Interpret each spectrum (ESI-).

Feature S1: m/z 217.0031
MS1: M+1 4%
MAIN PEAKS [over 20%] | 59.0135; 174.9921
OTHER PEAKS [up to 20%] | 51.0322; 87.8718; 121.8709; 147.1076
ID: Neutral losses: C2H2O to 174.9921. Ranked ion formulas (unconfirmed): C4H11O6P2-, score 0.26. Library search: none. Elutes at 1051 s. CE 35.

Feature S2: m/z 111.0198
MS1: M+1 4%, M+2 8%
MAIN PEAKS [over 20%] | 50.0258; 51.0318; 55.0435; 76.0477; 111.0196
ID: Best ion formula, uncertain: C4H3N2O2-. A better scan would help confirm this. Much of the strong signal is not assigned to this ion. Elutes at 1053 s. CE 35.

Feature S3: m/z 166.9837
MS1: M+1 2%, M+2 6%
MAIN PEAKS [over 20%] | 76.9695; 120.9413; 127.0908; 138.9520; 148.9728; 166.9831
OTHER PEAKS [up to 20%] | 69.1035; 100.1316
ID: Reads as inorganic or metal-containing ion. Elutes at 1052 s. CE 35.

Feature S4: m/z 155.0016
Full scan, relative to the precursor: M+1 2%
MAIN PEAKS [over 20%] | 59.0135 [C2H3O2- loss of CH4O3S]
OTHER PEAKS [up to 20%] | 76.9697
ID: Best ion formula, uncertain: C3H7O5S-. The call may need more than this one scan. Elutes at 1056 s. CE 35.
Ranked candidates for C3H8O5S [M-H]-: 0.45 LLQ, O=S(=O)(O)CC(O)CO; 0.03 2,2-dihydroxypropane-1-sulfonic acid, CC(O)(O)CS(=O)(=O)O; 0.52 none of these

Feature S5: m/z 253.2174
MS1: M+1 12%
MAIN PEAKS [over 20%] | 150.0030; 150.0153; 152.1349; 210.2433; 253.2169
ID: Best ion formula, uncertain: C16H29O2-. Much of the strong signal is not assigned to this ion. Elutes at 1053 s. CE 35.

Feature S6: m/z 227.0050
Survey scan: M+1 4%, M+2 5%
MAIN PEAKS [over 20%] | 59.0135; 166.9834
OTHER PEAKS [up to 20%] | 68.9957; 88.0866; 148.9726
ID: Neutral losses: C2H4O2 to 166.9834. Ranked ion formulas (unconfirmed): C8H8N2O2PS-, score 0.08. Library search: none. Elutes at 1052 s. CE 35.

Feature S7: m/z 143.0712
MAIN PEAKS [over 20%] | 59.0135 [C2H3O2- loss of C5H8O]
OTHER PEAKS [up to 20%] | 61.0178; 80.9161; 87.8661; 131.1703
ID: Ion C7H11O3-, likely [M-H]- of C7H12O3; structure open. The spectrum may be mixed. Elutes at 1054 s. CE 35.

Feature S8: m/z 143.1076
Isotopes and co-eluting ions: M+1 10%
MAIN PEAKS [over 20%] | 59.0135 [C2H3O2- loss of C6H12]; 143.1073 [C8H15O2- (precursor)]
OTHER PEAKS [up to 20%] | 51.0577; 75.9256
ID: Ion C8H15O2-, likely [M-H]- of C8H16O2; structure open. Elutes at 1055 s. CE 35.
Ranked candidates for C8H16O2 [M-H]-: 0.25 Hexyl acetate, CCCCCCOC(C)=O; 0.75 none of these

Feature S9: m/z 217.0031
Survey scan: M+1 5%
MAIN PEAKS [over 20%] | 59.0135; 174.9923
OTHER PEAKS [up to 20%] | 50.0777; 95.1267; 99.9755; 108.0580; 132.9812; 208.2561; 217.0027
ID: Neutral losses: C2H2O to 174.9923. Ranked ion formulas (unconfirmed): C4H11O6P2-, score 0.19. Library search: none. Elutes at 1056 s. CE 35.

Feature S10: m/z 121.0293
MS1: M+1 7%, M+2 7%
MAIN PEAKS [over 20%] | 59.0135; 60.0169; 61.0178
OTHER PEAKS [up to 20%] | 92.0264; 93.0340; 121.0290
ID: Ion C7H5O2-, likely [M-H]- of C7H6O2; structure open. Elutes at 1051 s. CE 35.

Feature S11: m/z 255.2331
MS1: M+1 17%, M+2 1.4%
MAIN PEAKS [over 20%] | 59.0135 [C2H3O2-]; 255.2326 [C16H31O2- (precursor)]
OTHER PEAKS [up to 20%] | 60.0168; 84.9226
ID: Ion C16H31O2-, likely [M-H]- of C16H32O2; structure open. Elutes at 1056 s. CE 35.
Ranked candidates for C16H32O2 [M-H]-: 0.25 Tetradecyl acetate, CCCCCCCCCCCCCCOC(C)=O; 0.04 tetradecan-2-yl acetate, CCCCCCCCCCCCC(C)OC(C)=O; 0.04 tetradecan-7-yl acetate, CCCCCCCC(CCCCCC)OC(C)=O; 0.03 tetradecan-6-yl acetate, CCCCCCCCC(CCCCC)OC(C)=O; 0.64 none of these

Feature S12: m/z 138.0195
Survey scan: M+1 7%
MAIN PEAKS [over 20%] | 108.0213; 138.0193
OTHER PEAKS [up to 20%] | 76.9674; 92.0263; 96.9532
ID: Ion C6H4NO3-, likely [M-H]- of C6H5NO3; structure open. Elutes at 1055 s. CE 35.

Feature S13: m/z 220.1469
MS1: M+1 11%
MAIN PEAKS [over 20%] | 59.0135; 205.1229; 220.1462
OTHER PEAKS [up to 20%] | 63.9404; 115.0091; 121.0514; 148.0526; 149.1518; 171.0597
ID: No confident formula. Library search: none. Elutes at 1053 s. CE 35.

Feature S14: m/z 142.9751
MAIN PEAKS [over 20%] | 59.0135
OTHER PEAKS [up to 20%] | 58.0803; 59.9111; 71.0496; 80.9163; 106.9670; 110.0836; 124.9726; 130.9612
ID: Best ion formula, uncertain: C2H4ClO5-. Another ion of the same compound would help confirm this. The spectrum may be mixed. Elutes at 1052 s. CE 35.

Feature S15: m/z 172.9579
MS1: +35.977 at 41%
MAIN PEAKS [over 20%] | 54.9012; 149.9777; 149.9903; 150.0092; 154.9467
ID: Reads as inorganic or metal-containing ion. Elutes at 1056 s. CE 35.

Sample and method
Source: Vibrio cholerae
Instrument: Thermo Fusion Orbitrap
This injection: genotype: wild type; material: bacterial cells; strain: N16961 background; method: hilic neg; sample source: Bacterial origin
Project: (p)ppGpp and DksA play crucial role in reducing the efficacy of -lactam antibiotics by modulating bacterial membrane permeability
